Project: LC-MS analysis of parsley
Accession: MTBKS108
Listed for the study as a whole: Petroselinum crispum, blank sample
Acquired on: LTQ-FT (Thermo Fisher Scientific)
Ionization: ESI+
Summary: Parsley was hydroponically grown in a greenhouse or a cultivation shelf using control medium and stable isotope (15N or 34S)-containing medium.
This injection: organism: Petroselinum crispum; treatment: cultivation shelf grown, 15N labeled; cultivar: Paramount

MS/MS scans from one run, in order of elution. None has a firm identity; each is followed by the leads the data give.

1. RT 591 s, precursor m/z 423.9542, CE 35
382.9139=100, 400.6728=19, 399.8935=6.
Reads as inorganic or metal-containing ion. Confidence 0.65.

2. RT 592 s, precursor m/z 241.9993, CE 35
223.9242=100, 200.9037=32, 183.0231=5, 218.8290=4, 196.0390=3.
Reads as inorganic or metal-containing ion. Confidence 0.65.

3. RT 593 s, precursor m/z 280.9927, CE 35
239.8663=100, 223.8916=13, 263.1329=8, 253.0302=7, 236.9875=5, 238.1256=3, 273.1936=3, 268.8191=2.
Reads as inorganic or metal-containing ion. Confidence 0.65.

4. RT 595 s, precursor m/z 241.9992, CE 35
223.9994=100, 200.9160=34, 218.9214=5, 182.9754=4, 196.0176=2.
Reads as inorganic or metal-containing ion. A better scan would help confirm this. Confidence 0.78.

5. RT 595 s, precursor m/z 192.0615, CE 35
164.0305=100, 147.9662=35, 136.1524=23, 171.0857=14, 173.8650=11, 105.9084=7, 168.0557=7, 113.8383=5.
Mass differences fit C2H4 to 164.0305.

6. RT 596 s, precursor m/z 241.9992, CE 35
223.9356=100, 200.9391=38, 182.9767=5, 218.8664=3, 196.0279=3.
Reads as inorganic or metal-containing ion. Confidence 0.65.

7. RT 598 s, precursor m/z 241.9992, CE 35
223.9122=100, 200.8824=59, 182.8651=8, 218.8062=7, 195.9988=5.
Reads as inorganic or metal-containing ion. A better scan would help confirm this. Confidence 0.78.

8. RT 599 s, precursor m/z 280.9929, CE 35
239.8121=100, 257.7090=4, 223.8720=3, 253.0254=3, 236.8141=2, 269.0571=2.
Reads as inorganic or metal-containing ion. Confidence 0.65.

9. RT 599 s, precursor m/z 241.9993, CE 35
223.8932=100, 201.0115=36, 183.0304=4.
Reads as inorganic or metal-containing ion. A better scan would help confirm this. Confidence 0.78.

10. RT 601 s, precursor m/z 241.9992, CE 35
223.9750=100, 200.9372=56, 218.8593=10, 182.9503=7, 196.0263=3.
Reads as inorganic or metal-containing ion. Confidence 0.80.

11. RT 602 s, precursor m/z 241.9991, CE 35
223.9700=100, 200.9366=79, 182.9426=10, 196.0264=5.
Reads as inorganic or metal-containing ion. Confidence 0.80.

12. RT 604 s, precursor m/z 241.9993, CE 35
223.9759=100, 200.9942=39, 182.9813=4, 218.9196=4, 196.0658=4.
Reads as inorganic or metal-containing ion. A better scan would help confirm this. Confidence 0.78.

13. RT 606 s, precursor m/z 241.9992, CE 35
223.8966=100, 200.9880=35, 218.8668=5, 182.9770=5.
Reads as inorganic or metal-containing ion. Confidence 0.65.

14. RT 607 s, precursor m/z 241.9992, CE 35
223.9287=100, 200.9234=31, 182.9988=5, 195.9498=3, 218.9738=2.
Reads as inorganic or metal-containing ion. A better scan would help confirm this. Confidence 0.78.

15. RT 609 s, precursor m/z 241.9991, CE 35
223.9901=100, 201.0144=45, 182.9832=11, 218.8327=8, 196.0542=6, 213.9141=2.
Reads as inorganic or metal-containing ion. A better scan would help confirm this. Confidence 0.78.

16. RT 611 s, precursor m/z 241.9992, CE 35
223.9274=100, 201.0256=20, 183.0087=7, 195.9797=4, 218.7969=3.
Reads as inorganic or metal-containing ion. Confidence 0.80.

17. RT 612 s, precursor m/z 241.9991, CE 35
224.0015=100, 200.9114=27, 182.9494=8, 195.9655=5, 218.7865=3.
Reads as inorganic or metal-containing ion. A better scan would help confirm this. Confidence 0.78.

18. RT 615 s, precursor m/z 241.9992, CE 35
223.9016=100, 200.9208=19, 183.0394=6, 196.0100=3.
Reads as inorganic or metal-containing ion. A better scan would help confirm this. Confidence 0.78.

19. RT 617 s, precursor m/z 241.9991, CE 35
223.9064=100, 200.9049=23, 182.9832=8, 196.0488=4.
Reads as inorganic or metal-containing ion. A better scan would help confirm this. Confidence 0.78.

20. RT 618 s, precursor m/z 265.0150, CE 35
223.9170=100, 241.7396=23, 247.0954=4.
Reads as inorganic or metal-containing ion. A better scan would help confirm this. Confidence 0.78.

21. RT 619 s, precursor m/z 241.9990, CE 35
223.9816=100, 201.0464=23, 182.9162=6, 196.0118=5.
Reads as inorganic or metal-containing ion. A better scan would help confirm this. Confidence 0.78.

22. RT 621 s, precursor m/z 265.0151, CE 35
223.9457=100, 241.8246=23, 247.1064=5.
Reads as inorganic or metal-containing ion. Confidence 0.65.

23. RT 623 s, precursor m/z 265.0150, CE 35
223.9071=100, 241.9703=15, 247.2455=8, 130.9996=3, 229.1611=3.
Reads as inorganic or metal-containing ion. Confidence 0.65.

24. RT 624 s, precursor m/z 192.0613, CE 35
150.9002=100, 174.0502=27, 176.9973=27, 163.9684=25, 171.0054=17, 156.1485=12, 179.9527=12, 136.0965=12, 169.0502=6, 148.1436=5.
No annotation. The spectrum may be mixed.

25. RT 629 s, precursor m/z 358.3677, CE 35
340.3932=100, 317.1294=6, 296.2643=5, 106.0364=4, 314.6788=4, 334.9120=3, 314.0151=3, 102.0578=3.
Tentative composition C22H48NO2+. Much of the strong signal is not assigned to this ion.

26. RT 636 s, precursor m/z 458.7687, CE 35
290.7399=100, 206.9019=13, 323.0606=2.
Reads as inorganic or metal-containing ion. A better scan would help confirm this. Confidence 0.78.

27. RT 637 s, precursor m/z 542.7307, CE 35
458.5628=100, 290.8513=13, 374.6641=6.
Reads as inorganic or metal-containing ion. Confidence 0.65.

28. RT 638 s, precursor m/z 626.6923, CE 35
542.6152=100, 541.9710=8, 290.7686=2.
Reads as inorganic or metal-containing ion. Confidence 0.65.

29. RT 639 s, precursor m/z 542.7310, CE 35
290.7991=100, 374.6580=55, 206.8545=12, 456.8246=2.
Reads as inorganic or metal-containing ion. A better scan would help confirm this. Confidence 0.78.

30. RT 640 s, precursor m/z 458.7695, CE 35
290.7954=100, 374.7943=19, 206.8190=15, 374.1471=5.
Reads as inorganic or metal-containing ion. Confidence 0.65.

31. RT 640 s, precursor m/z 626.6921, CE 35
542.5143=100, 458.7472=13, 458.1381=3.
Reads as inorganic or metal-containing ion. Confidence 0.65.

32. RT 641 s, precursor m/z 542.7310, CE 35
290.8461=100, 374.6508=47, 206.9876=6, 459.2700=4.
Reads as inorganic or metal-containing ion. Confidence 0.65.

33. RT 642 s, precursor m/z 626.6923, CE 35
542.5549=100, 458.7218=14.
Reads as inorganic or metal-containing ion. Confidence 0.65.

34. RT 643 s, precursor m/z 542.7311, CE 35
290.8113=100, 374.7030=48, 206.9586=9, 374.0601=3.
Reads as inorganic or metal-containing ion. Confidence 0.65.
